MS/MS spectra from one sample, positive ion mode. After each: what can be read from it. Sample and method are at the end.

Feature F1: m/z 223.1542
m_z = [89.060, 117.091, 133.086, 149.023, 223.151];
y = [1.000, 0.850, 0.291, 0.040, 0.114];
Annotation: Tentatively 3,6,9,12-Tetraoxatetradecan-1-ol, CCOCCOCCOCCOCCO (C10H22O5, [M+H]+). Likely class: Organooxygen compounds. Confidence 0.57. tR 215 s.
Peaks: m/z 223.151 C10H23O5+ precursor; m/z 133.086 C6H13O3+ loss of C4H10O2; m/z 117.091 C6H13O2+; m/z 89.060 C4H9O2+
Possible structures for C10H22O5 [M+H]+ (probability): 3,6,9,12-Tetraoxatetradecan-1-ol, CCOCCOCCOCCOCCO: 0.57; something else: 0.43

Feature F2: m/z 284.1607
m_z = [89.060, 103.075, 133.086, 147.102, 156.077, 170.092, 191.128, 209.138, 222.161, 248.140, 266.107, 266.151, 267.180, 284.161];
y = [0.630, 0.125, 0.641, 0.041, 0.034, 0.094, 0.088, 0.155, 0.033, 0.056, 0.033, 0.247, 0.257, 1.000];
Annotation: Ion formula probably C13H22N3O4+. Confidence 0.75. tR 216 s.
Peaks: m/z 284.161 C13H22N3O4+ precursor; m/z 266.151 C13H20N3O3+ loss of H2O; m/z 222.161 C12H20N3O+ loss of CH2O3; m/z 191.128 C9H19O4+ loss of C4H3N3; m/z 170.092 C7H12N3O2+; m/z 156.077 C6H10N3O2+; m/z 147.102 C7H15O3+; m/z 133.086 C6H13O3+; m/z 103.075 C5H11O2+; m/z 89.060 C4H9O2+

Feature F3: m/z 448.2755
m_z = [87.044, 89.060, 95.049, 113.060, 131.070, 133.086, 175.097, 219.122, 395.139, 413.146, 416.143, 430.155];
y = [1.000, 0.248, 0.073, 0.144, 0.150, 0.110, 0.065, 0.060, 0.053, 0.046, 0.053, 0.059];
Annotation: Ion formula probably C18H42NO11+. Confidence 0.66. tR 218 s.
Peaks: m/z 175.097 C8H15O4+; m/z 133.086 C6H13O3+; m/z 131.070 C6H11O3+; m/z 113.060 C6H9O2+; m/z 95.049 C6H7O+; m/z 89.060 C4H9O2+; m/z 87.044 C4H7O2+

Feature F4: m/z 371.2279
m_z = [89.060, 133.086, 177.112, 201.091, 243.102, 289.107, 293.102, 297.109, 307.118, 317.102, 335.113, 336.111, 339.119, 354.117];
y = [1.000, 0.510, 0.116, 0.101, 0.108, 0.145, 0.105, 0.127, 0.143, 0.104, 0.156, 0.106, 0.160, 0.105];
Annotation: Likely Octaethylene glycol, OCCOCCOCCOCCOCCOCCOCCOCCO or a close isomer (C16H34O9, [M+H]+). Confidence 0.75. tR 219 s.
Peaks: m/z 201.091 C13H13O2+; m/z 177.112 C8H17O4+; m/z 133.086 C6H13O3+; m/z 89.060 C4H9O2+
Possible structures for C16H34O9 [M+H]+ (probability): Octaethylene glycol, OCCOCCOCCOCCOCCOCCOCCOCCO: 0.35; something else: 0.65

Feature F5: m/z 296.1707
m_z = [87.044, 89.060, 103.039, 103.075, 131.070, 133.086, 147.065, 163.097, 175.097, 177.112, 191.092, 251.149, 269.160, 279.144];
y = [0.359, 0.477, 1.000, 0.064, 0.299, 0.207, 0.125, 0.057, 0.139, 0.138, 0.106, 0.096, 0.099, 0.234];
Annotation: Tentatively 1,4,7,10,13,16-hexaoxacyclooctadecan-2-one, O=C1COCCOCCOCCOCCOCCO1 (C12H22O7, [M+NH4]+). Confidence 0.66. tR 220 s.
Peaks: m/z 279.144 C12H23O7+ loss of NH3; m/z 269.160 C11H25O7+ loss of HCN; m/z 251.149 C11H23O6+ loss of CH3NO; m/z 191.092 C8H15O5+; m/z 177.112 C8H17O4+; m/z 175.097 C8H15O4+; m/z 163.097 C7H15O4+; m/z 147.065 C6H11O4+; m/z 133.086 C6H13O3+; m/z 131.070 C6H11O3+; m/z 103.075 C5H11O2+; m/z 103.039 C4H7O3+; m/z 89.060 C4H9O2+; m/z 87.044 C4H7O2+
Possible structures for C12H22O7 [M+NH4]+ (probability): 1,4,7,10,13,16-hexaoxacyclooctadecan-2-one, O=C1COCCOCCOCCOCCOCCO1: 0.66; something else: 0.34

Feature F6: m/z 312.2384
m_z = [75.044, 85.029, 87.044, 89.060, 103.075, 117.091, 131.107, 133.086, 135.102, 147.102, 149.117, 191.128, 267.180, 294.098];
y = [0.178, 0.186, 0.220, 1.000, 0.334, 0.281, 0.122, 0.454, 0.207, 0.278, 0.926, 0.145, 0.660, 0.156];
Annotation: Likely formula C14H30O6 ([M+NH4]+, ion C14H34NO6+). Confidence 0.88. tR 220 s.
Peaks: m/z 267.180 C12H27O6+ loss of C2H7N; m/z 149.117 C7H17O3+; m/z 147.102 C7H15O3+; m/z 135.102 C6H15O3+; m/z 133.086 C6H13O3+; m/z 131.107 C7H15O2+; m/z 117.091 C6H13O2+; m/z 103.075 C5H11O2+; m/z 89.060 C4H9O2+; m/z 87.044 C4H7O2+; m/z 85.029 C4H5O2+; m/z 75.044 C3H7O2+

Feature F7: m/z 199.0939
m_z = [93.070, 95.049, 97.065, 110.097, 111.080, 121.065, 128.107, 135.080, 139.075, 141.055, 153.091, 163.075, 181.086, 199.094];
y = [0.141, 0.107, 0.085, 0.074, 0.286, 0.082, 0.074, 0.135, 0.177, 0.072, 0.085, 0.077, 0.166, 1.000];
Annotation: Likely formula C8H16O4 ([M+Na]+, ion C8H16NaO4+). This ion alone may not settle the call. Confidence 0.82. tR 220 s.
Peaks: m/z 199.094 C8H16NaO4+ precursor; m/z 139.075 C8H11O2+ loss of H5NaO2; m/z 121.065 C8H9O+ loss of H7NaO3; m/z 111.080 C7H11O+ loss of CH5NaO3; m/z 97.065 C6H9O+; m/z 95.049 C6H7O+; m/z 93.070 C7H9+

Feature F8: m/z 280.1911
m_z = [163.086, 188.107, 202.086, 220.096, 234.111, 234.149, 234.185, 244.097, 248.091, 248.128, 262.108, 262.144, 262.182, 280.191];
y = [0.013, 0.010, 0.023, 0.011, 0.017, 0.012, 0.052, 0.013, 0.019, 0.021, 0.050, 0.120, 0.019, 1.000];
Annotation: Ion formula probably C16H26NO3+. tR 225 s.

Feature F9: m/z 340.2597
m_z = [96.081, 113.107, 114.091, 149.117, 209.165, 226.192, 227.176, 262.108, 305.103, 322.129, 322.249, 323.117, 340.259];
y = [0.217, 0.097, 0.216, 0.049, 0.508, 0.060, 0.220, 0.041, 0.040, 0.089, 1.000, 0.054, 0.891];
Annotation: Tentatively O=C1CCCCCNC(=O)CCCCCNC(=O)CCCCCN1 (C18H33N3O3, [M+H]+). Likely class: Lactams. Confidence 0.67. tR 227 s.
Peaks: m/z 340.259 C18H34N3O3+ precursor; m/z 322.249 C18H32N3O2+ loss of H2O; m/z 227.176 C12H23N2O2+; m/z 226.192 C12H24N3O+; m/z 209.165 C12H21N2O+; m/z 149.117 C7H17O3+; m/z 114.091 C6H12NO+; m/z 113.107 C6H13N2+; m/z 96.081 C6H10N+
Possible structures (probability): O=C1CCCCCNC(=O)CCCCCNC(=O)CCCCCN1 as [M+H]+: 0.67; 6-[6-(6-aminohexanoylamino)hexanoylamino]hexanoic acid, NCCCCCC(=O)NCCCCCC(=O)NCCCCCC(=O)O as [M+H-H2O]+: 0.03; something else: 0.30

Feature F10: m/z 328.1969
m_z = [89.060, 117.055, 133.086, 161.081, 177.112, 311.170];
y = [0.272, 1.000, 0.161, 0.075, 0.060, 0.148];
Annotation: Likely COC(=O)COCCOCCOCCOCCOCCO (C13H26O8, [M+NH4]+). Likely class: Carboxylic acids and derivatives. Confidence 0.73. tR 228 s.
Peaks: m/z 311.170 C13H27O8+ loss of NH3; m/z 177.112 C8H17O4+ (piece *CCOCCOCCOCCO); m/z 161.081 C7H13O4+; m/z 133.086 C6H13O3+ (piece *CCOCCOCCO); m/z 117.055 C5H9O3+; m/z 89.060 C4H9O2+ (piece *CCOCCO)
Possible structures for C13H26O8 [M+NH4]+ (probability): COC(=O)COCCOCCOCCOCCOCCO: 0.73; something else: 0.27

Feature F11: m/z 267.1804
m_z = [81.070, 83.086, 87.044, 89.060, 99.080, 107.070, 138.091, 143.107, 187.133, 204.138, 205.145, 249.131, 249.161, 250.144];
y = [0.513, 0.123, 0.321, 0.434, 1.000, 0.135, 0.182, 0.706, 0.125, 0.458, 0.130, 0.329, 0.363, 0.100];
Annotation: By mass alone: 138.091 C8H12NO+, 107.070 C4H11O3+, 89.060 C4H9O2+. Commonly read as 89.060 (polyethylene glycol unit), though other structures fit. Candidate ion formulas, none certain: C12H27O6+ (score 0.38, explains 57%). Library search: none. tR 228 s.

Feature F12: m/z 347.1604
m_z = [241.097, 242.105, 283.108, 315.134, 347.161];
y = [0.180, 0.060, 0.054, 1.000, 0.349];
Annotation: [M+H]+ of C18H22N2O5; a weak lead is COc1cc(-c2nc3c(n2O)C(=O)CC(C)(C)C3)cc(OC)c1OC or something close to it. Confidence 0.52. tR 230 s.
Peaks: m/z 347.161 C18H23N2O5+ precursor; m/z 315.134 C17H19N2O4+ loss of CH4O; m/z 283.108 C16H15N2O3+ loss of C2H8O2; m/z 241.097 C14H13N2O2+

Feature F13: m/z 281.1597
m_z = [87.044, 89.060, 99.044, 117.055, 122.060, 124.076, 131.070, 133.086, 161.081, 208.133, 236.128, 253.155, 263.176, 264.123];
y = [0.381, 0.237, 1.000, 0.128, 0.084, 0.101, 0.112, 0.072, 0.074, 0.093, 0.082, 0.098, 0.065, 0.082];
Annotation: By mass alone: 161.081 C7H13O4+, 133.086 C6H13O3+, 131.070 C6H11O3+, 124.076 C7H10NO+, 122.060 C7H8NO+, 117.055 C5H9O3+, 89.060 C4H9O2+, 87.044 C4H7O2+. Commonly read as 89.060 (polyethylene glycol unit), though other structures fit. Candidate ion formulas, none certain: C12H25O7+ (score 0.43, explains 50%). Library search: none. tR 232 s.

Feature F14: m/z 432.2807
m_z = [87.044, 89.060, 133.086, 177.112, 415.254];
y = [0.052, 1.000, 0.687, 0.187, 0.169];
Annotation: Likely Nonaethylene glycol, OCCOCCOCCOCCOCCOCCOCCOCCOCCO (C18H38O10, [M+NH4]+). Likely class: Organooxygen compounds. Confidence 0.88. tR 233 s.
Peaks: m/z 415.254 C18H39O10+ loss of NH3; m/z 177.112 C8H17O4+ (piece *CCOCCOCCOCCO); m/z 133.086 C6H13O3+ (piece *CCOCCOCCO); m/z 89.060 C4H9O2+ (piece *CCOCCO); m/z 87.044 C4H7O2+
Possible structures for C18H38O10 [M+NH4]+ (probability): Nonaethylene glycol, OCCOCCOCCOCCOCCOCCOCCOCCOCCO: 0.88; something else: 0.12

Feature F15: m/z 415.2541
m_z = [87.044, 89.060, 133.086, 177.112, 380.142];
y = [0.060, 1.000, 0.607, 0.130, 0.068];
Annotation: Likely Nonaethylene glycol, OCCOCCOCCOCCOCCOCCOCCOCCOCCO (C18H38O10, [M+H]+). Likely class: Organooxygen compounds. Confidence 0.87. tR 233 s.
Peaks: m/z 177.112 C8H17O4+ (piece *CCOCCOCCOCCO); m/z 133.086 C6H13O3+ (piece *CCOCCOCCO); m/z 89.060 C4H9O2+ (piece *CCOCCO); m/z 87.044 C4H7O2+
Possible structures for C18H38O10 [M+H]+ (probability): Nonaethylene glycol, OCCOCCOCCOCCOCCOCCOCCOCCOCCO: 0.87; something else: 0.13

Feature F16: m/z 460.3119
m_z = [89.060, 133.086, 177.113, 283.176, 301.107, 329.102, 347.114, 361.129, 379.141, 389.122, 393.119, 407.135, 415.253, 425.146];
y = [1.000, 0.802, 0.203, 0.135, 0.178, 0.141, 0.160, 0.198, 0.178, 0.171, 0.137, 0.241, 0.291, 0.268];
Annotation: Likely formula C20H42O10 ([M+NH4]+, ion C20H46NO10+). Likely class: Organooxygen compounds. Confidence 0.90. tR 234 s.
Peaks: m/z 415.253 C18H39O10+ loss of C2H7N; m/z 283.176 C12H27O7+; m/z 177.113 C8H17O4+; m/z 133.086 C6H13O3+; m/z 89.060 C4H9O2+

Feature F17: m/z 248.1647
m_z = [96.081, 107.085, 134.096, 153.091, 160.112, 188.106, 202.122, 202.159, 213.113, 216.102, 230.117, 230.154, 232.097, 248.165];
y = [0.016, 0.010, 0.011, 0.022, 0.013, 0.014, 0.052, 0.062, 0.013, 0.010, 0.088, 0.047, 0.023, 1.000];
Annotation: Likely formula C15H21NO2 ([M+H]+, ion C15H22NO2+). Confidence 0.82. tR 236 s.
Peaks: m/z 248.165 C15H22NO2+ precursor; m/z 230.154 C15H20NO+ loss of H2O; m/z 202.159 C14H20N+ loss of CH2O2; m/z 202.122 C13H16NO+ loss of C2H6O; m/z 188.106 C12H14NO+ loss of C3H8O; m/z 160.112 C11H14N+ loss of C4H8O2; m/z 153.091 C9H13O2+ loss of C6H9N; m/z 134.096 C9H12N+; m/z 107.085 C8H11+; m/z 96.081 C6H10N+

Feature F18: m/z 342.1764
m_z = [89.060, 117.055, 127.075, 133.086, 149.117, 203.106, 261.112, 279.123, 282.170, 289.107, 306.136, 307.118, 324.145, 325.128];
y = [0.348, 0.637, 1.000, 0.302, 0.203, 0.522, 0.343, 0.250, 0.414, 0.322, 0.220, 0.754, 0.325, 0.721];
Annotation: Ion formula C13H28NO9+; adduct and structure open. This scan alone may not settle the call. Some main peaks are unassigned, so the spectrum may be mixed. tR 236 s.

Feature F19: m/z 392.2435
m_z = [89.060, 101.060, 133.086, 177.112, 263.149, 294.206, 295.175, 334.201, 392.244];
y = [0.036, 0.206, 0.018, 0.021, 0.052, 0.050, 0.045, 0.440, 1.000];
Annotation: Ion formula probably C22H34NO5+. Confidence 0.85. tR 236 s.
Peaks: m/z 392.244 C22H34NO5+ precursor; m/z 334.201 C19H28NO4+ loss of C3H6O; m/z 294.206 C17H28NO3+ loss of C5H6O2; m/z 101.060 C5H9O2+

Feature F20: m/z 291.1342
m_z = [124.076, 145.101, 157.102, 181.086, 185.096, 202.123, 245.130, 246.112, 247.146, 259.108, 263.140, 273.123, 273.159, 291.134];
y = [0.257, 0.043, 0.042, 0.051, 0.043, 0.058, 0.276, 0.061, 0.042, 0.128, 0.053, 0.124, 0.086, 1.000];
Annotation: Ion formula C15H19N2O4+; adduct and structure open. Confidence 0.99. tR 237 s.
Peaks: m/z 291.134 C15H19N2O4+ precursor; m/z 273.123 C15H17N2O3+ loss of H2O; m/z 263.140 C14H19N2O3+ loss of CO; m/z 259.108 C14H15N2O3+ loss of CH4O; m/z 246.112 C14H16NO3+ loss of CH3NO; m/z 202.123 C13H16NO+ loss of C2H3NO3; m/z 185.096 C13H13O+; m/z 181.086 C10H13O3+; m/z 157.102 C12H13+; m/z 145.101 C11H13+; m/z 124.076 C7H10NO+

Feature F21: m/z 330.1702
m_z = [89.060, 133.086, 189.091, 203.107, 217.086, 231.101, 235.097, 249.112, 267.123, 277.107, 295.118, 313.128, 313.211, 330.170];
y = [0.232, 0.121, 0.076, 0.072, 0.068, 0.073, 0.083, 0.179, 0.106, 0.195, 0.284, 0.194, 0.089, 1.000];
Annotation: Ion formula probably C19H24NO4+. Confidence 0.55. tR 238 s.
Peaks: m/z 330.170 C19H24NO4+ precursor; m/z 249.112 C14H17O4+ loss of C5H7N; m/z 235.097 C13H15O4+ loss of C6H9N; m/z 231.101 C14H15O3+ loss of C5H9NO; m/z 217.086 C13H13O3+; m/z 203.107 C13H15O2+; m/z 189.091 C12H13O2+
Possible structures for C19H23NO4 [M+H]+ (probability): Naloxol, C=CCN1CCC23c4c5ccc(O)c4OC2C(O)CCC3(O)C1C5: 0.21; something else: 0.79

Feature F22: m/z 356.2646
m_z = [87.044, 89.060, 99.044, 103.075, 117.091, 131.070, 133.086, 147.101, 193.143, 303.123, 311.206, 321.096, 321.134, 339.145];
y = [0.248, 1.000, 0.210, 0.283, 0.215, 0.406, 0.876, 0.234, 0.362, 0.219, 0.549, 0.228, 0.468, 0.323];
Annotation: Likely formula C16H34O7 ([M+NH4]+, ion C16H38NO7+). Likely class: Organooxygen compounds. Confidence 0.89. tR 239 s.
Peaks: m/z 311.206 C14H31O7+ loss of C2H7N; m/z 193.143 C9H21O4+; m/z 147.101 C7H15O3+; m/z 133.086 C6H13O3+; m/z 131.070 C6H11O3+; m/z 117.091 C6H13O2+; m/z 103.075 C5H11O2+; m/z 99.044 C5H7O2+; m/z 89.060 C4H9O2+; m/z 87.044 C4H7O2+

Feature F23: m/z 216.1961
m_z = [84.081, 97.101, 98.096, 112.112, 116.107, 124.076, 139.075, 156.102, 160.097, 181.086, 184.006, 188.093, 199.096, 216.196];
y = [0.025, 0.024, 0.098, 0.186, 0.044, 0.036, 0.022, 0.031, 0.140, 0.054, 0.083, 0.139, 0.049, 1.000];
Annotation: Ion formula probably C12H26NO2+. tR 241 s.

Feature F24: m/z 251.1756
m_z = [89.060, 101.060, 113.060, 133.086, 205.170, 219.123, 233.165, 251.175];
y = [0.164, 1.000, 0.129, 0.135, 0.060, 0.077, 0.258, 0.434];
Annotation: Likely formula C14H22N2O2 ([M+H]+, ion C14H23N2O2+). Confidence 0.72. tR 245 s.
Peaks: m/z 251.175 C14H23N2O2+ precursor; m/z 233.165 C14H21N2O+ loss of H2O; m/z 205.170 C13H21N2+ loss of CH2O2; m/z 113.060 C6H9O2+; m/z 101.060 C5H9O2+
Possible structures for C14H22N2O2 [M+H]+ (probability): CC(C)(Cc1ncc(C2CCCCC2)[nH]1)C(=O)O: 0.28; something else: 0.72

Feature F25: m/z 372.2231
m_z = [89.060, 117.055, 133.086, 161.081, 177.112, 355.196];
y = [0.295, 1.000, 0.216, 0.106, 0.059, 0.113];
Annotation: Likely COC(=O)COCCOCCOCCOCCOCCOCCO (C15H30O9, [M+NH4]+). Likely class: Carboxylic acids and derivatives. Confidence 0.73. tR 246 s.
Peaks: m/z 355.196 C15H31O9+ loss of NH3; m/z 177.112 C8H17O4+ (piece *CCOCCOCCOCCO); m/z 161.081 C7H13O4+; m/z 133.086 C6H13O3+ (piece *CCOCCOCCO); m/z 117.055 C5H9O3+; m/z 89.060 C4H9O2+ (piece *CCOCCO)
Possible structures for C15H30O9 [M+NH4]+ (probability): COC(=O)COCCOCCOCCOCCOCCOCCO: 0.73; O=C(O)CCOCCOCCOCCOCCOCCOCCO: 0.05; something else: 0.22

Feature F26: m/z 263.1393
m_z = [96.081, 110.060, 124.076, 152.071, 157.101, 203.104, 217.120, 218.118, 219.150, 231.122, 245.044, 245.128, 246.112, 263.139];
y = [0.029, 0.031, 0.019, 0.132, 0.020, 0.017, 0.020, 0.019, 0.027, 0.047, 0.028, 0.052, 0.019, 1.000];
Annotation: Likely formula C14H18N2O3 ([M+H]+, ion C14H19N2O3+). This scan alone may not settle the call. Confidence 0.73. tR 250 s.
Peaks: m/z 263.139 C14H19N2O3+ precursor; m/z 246.112 C14H16NO3+ loss of NH3; m/z 245.128 C14H17N2O2+ loss of H2O; m/z 219.150 C13H19N2O+ loss of CO2; m/z 218.118 C13H16NO2+ loss of CH3NO; m/z 157.101 C12H13+; m/z 152.071 C8H10NO2+; m/z 124.076 C7H10NO+; m/z 110.060 C6H8NO+; m/z 96.081 C6H10N+

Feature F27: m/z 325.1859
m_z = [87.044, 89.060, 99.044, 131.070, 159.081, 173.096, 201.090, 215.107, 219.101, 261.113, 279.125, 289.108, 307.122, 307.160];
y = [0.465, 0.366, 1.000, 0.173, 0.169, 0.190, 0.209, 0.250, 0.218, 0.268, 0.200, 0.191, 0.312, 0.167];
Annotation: Likely formula C14H28O8 ([M+H]+, ion C14H29O8+). Confidence 0.75. tR 253 s.
Peaks: m/z 173.096 C12H13O+; m/z 159.081 C11H11O+; m/z 131.070 C6H11O3+; m/z 99.044 C5H7O2+; m/z 89.060 C4H9O2+; m/z 87.044 C4H7O2+
Possible structures for C14H28O8 [M+H]+ (probability): COC(=O)CCOCCOCCOCCOCCOCCO: 0.10; formylmethyl hexaethylene glycol, O=CCOCCOCCOCCOCCOCCOCCO: 0.07; something else: 0.83

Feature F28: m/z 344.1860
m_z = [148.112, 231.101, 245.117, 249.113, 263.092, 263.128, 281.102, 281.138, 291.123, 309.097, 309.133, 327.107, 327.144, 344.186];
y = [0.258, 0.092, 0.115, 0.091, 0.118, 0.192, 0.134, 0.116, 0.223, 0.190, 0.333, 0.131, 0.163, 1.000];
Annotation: Ion formula probably C20H26NO4+. Confidence 0.85. tR 258 s.
Peaks: m/z 344.186 C20H26NO4+ precursor; m/z 263.128 C15H19O4+ loss of C5H7N; m/z 249.113 C14H17O4+ loss of C6H9N; m/z 245.117 C15H17O3+ loss of C5H9NO; m/z 231.101 C14H15O3+; m/z 148.112 C10H14N+

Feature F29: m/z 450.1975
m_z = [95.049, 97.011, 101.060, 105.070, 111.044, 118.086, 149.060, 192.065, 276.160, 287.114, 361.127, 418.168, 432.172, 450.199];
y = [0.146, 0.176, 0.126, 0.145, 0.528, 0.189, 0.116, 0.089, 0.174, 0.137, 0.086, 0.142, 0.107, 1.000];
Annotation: By mass alone: 118.086 C5H12NO2+, 111.044 C6H7O2+, 105.070 C8H9+, 101.060 C5H9O2+, 95.049 C6H7O+. No formula scored well. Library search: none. tR 259 s.

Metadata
Source given for the study: environmental samples
MS platform: Q Exactive
Preparation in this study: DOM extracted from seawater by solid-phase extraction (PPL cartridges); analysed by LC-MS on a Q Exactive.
Study design: Non-targeted metabolomics of dissolved organic matter extracted from coral reef seawater in Curacao. The runs are environmental samples with blanks and a pooled QC, and no experimental groups are defined.
Material: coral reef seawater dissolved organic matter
Method: Q Exactive LC-MS
Extract: solid-phase extraction (PPL)
Setting: coral reef
Title: DOM - Curacao Coral Reef
